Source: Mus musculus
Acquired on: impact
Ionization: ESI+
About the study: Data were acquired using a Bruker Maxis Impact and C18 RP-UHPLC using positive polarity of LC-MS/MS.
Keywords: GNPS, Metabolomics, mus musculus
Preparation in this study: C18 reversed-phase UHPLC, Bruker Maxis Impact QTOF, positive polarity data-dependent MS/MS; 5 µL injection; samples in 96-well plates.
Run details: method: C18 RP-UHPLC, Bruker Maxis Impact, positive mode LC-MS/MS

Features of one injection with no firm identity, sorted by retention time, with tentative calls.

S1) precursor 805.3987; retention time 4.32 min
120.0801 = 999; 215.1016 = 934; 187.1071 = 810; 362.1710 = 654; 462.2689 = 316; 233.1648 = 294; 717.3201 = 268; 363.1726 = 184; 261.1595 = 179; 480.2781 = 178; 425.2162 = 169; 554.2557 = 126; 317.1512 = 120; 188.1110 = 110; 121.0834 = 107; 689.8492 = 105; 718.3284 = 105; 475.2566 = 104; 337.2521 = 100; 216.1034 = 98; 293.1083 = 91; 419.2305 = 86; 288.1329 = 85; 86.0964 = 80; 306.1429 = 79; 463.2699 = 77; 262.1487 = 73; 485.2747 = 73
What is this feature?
By mass alone: 86.0964 C5H12N+.

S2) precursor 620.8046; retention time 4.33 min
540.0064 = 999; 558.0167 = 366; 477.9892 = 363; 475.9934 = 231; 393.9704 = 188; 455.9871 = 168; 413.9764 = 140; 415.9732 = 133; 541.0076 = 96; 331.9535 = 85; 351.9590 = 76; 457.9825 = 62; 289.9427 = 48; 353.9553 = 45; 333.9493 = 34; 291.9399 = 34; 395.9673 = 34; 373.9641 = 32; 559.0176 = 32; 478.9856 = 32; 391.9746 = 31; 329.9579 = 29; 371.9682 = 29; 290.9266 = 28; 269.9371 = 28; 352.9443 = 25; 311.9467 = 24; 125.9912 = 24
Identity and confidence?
Reads as inorganic or metal-containing ion. Confidence 0.80.

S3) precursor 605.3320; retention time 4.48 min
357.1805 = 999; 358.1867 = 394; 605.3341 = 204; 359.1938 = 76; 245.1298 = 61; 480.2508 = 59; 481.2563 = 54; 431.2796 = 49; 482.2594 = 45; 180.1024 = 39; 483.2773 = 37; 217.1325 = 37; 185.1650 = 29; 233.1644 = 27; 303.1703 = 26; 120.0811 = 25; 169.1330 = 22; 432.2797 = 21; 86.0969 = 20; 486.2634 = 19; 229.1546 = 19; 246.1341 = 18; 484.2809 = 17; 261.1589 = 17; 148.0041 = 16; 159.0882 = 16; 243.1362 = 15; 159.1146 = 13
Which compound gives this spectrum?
Fragment formulas: 481.2563 C29H37O6+, 480.2508 C32H34NO3+, 357.1805 C20H25N2O4+. Ion C34H45N4O6+, likely [M+H]+ of C34H44N4O6; structure open. Confidence 0.76.
Possible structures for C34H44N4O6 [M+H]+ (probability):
- C=CC1=C(C)C(Cc2[nH]c(CC3N=C(CC4NC(=O)C(C)C4=CC)C(C)=C3CCC(=O)O)c(CCC(=O)OC)c2C)NC1=O 0.14
- other 0.86

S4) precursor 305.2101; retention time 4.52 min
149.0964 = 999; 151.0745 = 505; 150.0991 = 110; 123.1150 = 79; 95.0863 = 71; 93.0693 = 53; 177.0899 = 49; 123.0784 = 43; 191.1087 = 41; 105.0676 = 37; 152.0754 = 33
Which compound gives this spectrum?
Fragments: 177.0899 C11H13O2+, 151.0745 C9H11O2+, 149.0964 C10H13O+, 93.0693 C7H9+. Ion C19H29O3+, likely [M+H]+ of C19H28O3; structure open. Confidence 0.87.

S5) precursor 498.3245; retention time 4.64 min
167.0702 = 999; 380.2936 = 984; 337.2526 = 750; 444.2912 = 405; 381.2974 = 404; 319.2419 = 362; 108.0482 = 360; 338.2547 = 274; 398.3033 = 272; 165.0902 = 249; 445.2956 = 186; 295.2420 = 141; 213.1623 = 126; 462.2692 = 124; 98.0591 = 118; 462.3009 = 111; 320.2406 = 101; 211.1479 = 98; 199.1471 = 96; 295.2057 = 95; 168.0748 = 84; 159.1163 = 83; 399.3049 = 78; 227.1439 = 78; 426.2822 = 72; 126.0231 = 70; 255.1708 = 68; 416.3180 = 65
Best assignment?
Fragment formulas: 380.2936 C26H38NO+, 167.0702 C9H11O3+. [M+H]+ of C27H47NO5S; best candidate, uncertain: CC(CCC(=O)NCCS(C)=O)C1CCC2C3C(O)CC4CC(O)CCC4(C)C3CC(O)C12C. Confidence 0.54.
Possible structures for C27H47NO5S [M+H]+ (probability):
- CC(CCC(=O)NCCS(C)=O)C1CCC2C3C(O)CC4CC(O)CCC4(C)C3CC(O)C12C 0.54
- other 0.46

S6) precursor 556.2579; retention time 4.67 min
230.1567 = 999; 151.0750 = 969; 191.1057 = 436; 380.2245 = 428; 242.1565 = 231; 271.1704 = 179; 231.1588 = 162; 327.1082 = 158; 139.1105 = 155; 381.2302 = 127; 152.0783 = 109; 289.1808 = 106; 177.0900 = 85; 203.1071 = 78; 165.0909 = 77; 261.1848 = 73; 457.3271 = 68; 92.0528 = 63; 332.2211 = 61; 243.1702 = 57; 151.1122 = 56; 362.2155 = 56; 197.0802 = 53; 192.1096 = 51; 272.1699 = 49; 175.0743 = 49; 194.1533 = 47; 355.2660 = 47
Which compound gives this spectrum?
Assigned ions: 380.2245 C21H34NO3S+, 242.1565 C13H24NOS+, 230.1567 C12H24NOS+, 191.1057 C12H15O2+, 151.0750 C9H11O2+, 139.1105 C9H15O+. Ion C27H42NO9S+, likely [M+H]+ of C27H41NO9S; structure open. Confidence 0.89.
Possible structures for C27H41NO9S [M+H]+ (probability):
- CSCCNC(=O)C(C)CCCC1(C)CCc2cc(OC3OC(C(=O)O)C(O)C(O)C3O)c(C)c(C)c2O1 (in silico) 0.17
- other 0.83

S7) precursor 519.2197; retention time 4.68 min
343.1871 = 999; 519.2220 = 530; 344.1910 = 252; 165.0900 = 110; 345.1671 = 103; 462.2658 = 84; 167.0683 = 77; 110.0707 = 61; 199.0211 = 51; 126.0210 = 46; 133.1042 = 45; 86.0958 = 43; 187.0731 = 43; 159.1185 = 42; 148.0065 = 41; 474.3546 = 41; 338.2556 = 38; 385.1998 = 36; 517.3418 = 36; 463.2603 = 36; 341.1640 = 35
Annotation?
Neutral losses: C6H8O6 to 343.1871. By mass alone: 110.0707 C5H8N3+.

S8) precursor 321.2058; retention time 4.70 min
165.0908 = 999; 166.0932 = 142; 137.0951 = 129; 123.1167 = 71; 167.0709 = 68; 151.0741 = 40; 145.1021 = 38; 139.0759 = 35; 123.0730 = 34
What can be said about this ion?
Fragment formulas: 165.0908 C10H13O2+, 137.0951 C9H13O+. [M+H]+ of C19H28O4; best candidate, uncertain: 5'-Carboxy-alpha-chromanol, Cc1c(C)c2c(c(C)c1O)CCC(C)(CCCC(C)C(=O)O)O2. Confidence 0.62.
Possible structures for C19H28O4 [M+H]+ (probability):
- 5'-Carboxy-alpha-chromanol, Cc1c(C)c2c(c(C)c1O)CCC(C)(CCCC(C)C(=O)O)O2 0.62
- Cc1c(C)c2c(c(C)c1O)CCC(C)(CCC(=O)OC(C)C)O2 0.05
- other 0.33

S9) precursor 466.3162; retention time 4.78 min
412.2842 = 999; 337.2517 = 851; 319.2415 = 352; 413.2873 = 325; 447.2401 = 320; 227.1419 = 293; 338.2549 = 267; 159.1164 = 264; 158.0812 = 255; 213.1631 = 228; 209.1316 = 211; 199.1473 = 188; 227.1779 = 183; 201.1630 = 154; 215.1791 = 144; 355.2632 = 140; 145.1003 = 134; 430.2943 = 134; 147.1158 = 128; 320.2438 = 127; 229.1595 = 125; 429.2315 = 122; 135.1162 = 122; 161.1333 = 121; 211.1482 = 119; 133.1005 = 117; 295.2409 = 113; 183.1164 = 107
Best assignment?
Peaks explained: 412.2842 C26H38NO3+, 337.2517 C24H33O+, 319.2415 C24H31+, 227.1419 C16H19O+, 159.1164 C12H15+, 158.0812 C7H12NO3+. Likely glycocholic acid, CC(CCC(=O)NCC(=O)O)C1CCC2C3C(O)CC4CC(O)CCC4(C)C3CC(O)C12C (C26H43NO6, [M+H]+). Confidence 0.87.
Possible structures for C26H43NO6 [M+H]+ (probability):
- glycocholic acid, CC(CCC(=O)NCC(=O)O)C1CCC2C3C(O)CC4CC(O)CCC4(C)C3CC(O)C12C 0.87
- other 0.13

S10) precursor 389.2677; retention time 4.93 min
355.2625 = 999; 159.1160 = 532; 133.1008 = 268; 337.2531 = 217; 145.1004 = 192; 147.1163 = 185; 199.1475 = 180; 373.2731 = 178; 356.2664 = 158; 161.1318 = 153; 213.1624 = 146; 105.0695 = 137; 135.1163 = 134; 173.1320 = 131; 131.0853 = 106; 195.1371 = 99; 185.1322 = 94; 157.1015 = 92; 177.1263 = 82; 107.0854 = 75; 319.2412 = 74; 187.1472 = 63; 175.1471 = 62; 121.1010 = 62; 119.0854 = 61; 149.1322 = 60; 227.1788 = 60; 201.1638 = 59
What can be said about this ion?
Fragments: 199.1475 C15H19+, 161.1318 C12H17+, 159.1160 C12H15+, 147.1163 C11H15+, 145.1004 C11H13+, 133.1008 C10H13+. Composition C24H37O4+; not identified further. Confidence 0.99.

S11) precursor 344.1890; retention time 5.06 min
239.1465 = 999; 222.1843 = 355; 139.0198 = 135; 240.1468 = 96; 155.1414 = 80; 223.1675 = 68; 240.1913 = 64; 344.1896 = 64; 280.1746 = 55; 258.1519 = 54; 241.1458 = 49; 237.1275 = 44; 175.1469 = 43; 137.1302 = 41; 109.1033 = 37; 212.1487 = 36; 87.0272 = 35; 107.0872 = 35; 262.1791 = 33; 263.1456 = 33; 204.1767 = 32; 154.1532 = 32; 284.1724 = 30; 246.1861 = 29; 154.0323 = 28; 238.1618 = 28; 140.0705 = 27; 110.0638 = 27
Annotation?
Candidate ion formulas, none certain: C17H30NO4S+, score 0.44.

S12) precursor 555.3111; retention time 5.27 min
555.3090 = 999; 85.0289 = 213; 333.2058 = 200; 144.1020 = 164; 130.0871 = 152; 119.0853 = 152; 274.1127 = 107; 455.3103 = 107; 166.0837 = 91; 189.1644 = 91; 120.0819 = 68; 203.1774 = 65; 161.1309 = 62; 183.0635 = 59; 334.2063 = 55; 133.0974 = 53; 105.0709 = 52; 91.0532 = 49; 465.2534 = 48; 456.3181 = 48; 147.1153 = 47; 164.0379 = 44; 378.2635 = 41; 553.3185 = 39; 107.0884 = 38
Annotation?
By mass alone: 144.1020 C7H14NO2+, 133.0974 C5H13N2O2+, 119.0853 C9H11+.

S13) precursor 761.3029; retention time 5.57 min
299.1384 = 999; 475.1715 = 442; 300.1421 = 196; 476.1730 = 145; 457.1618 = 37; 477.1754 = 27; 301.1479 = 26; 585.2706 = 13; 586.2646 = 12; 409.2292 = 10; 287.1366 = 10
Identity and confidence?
Peaks explained: 475.1715 C23H27N2O9+, 299.1384 C17H19N2O3+. [M+H]+ of C39H44N4O12; a weak lead is Bilirubin glucuronide, C=CC1=C(C)C(=Cc2[nH]c(Cc3[nH]c(C=C4NC(=O)C(C)=C4C=C)c(C)c3CCC(=O)O)c(CCC(=O)OC3OC(C(=O)O)C(O)C(O)C3O)c2C)NC1=O or something close to it. Confidence 0.53.
Possible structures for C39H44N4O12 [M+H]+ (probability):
- Bilirubin glucuronide, C=CC1=C(C)C(=Cc2[nH]c(Cc3[nH]c(C=C4NC(=O)C(C)=C4C=C)c(C)c3CCC(=O)O)c(CCC(=O)OC3OC(C(=O)O)C(O)C(O)C3O)c2C)NC1=O 0.23
- mono(glucosyluronic acid)bilirubin, C=CC1=C(C)C(=Cc2[nH]c(Cc3[nH]c(C=C4NC(=O)C(C)=C4C=C)c(C)c3CCC(=O)OC3OC(C(=O)O)C(O)C(O)C3O)c(CCC(=O)O)c2C)NC1=O 0.21
- C=CC1=C(C)C(=Cc2[nH]c(Cc3[nH]c(C=C4NC(=O)C(C)=C4C=C)c(C)c3CCC(=O)O)c(CCC(=O)OC3C(O)C(O)OC(C(=O)O)C3O)c2C)NC1=O 0.03
- C=CC1=C(C)C(=Cc2[nH]c(Cc3[nH]c(C=C4NC(=O)C(C)=C4C=C)c(C)c3CCC(=O)O)c(CCC(=O)OC3C(O)OC(C(=O)O)C(O)C3O)c2C)NC1=O 0.03
- other 0.50

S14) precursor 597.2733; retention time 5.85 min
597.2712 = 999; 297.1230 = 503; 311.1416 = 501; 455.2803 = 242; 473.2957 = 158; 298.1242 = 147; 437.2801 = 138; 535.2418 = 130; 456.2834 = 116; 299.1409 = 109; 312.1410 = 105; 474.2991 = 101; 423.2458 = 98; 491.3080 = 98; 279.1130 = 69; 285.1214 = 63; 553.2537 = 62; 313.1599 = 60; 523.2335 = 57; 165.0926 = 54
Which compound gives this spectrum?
Best ion formula, uncertain: C34H37N4O6+. A better scan would help confirm this. Confidence 0.68.

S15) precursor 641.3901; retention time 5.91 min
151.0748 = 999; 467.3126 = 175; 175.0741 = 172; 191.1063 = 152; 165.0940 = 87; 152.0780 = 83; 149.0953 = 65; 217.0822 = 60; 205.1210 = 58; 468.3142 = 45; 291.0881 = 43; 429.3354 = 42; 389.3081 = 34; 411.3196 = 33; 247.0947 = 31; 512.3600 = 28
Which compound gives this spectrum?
Ion C34H57O11+, likely [M+H]+ of C34H56O11; structure open. A better scan would help confirm this. Confidence 0.76.

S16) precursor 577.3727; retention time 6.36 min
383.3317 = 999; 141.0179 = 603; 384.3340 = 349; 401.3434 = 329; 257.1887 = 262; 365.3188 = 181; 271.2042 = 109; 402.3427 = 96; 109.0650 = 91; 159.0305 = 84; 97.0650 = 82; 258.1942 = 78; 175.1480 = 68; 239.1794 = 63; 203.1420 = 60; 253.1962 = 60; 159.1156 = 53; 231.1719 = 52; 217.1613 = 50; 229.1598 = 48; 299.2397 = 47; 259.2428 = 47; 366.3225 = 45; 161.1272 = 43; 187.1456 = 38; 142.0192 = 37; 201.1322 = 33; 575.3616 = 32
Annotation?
Fragments: 365.3188 C27H41+, 271.2042 C19H27O+, 257.1887 C18H25O+, 141.0179 C6H5O4+. Ion C33H53O8+, likely [M+H]+ of C33H52O8; structure open.

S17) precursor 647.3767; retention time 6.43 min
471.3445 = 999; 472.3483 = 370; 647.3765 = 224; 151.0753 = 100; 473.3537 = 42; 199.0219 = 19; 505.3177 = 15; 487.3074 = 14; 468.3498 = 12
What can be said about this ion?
Ion C34H56NaO10+, likely [M+Na]+ of C34H56O10; structure open. Confidence 0.87.

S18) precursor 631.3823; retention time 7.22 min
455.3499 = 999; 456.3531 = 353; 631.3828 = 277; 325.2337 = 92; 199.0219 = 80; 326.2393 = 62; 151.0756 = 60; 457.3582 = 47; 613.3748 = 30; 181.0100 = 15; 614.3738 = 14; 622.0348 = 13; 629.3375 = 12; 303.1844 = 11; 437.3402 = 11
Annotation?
Fragments: 325.2337 C17H34NaO4+, 151.0756 C9H11O2+. Ion C34H56NaO9+, likely [M+Na]+ of C34H56O9; structure open. Confidence 0.84.

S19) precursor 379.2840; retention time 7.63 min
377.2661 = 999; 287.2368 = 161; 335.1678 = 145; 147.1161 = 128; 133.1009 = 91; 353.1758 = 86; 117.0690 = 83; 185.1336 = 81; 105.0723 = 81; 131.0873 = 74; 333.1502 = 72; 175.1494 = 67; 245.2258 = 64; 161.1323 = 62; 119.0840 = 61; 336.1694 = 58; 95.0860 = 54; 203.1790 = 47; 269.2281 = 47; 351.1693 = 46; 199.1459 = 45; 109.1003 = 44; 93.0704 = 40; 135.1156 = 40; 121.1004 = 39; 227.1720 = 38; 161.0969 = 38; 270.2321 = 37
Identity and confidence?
Fragment formulas: 287.2368 C20H31O+, 147.1161 C11H15+. Composition C23H39O4+; not identified further.
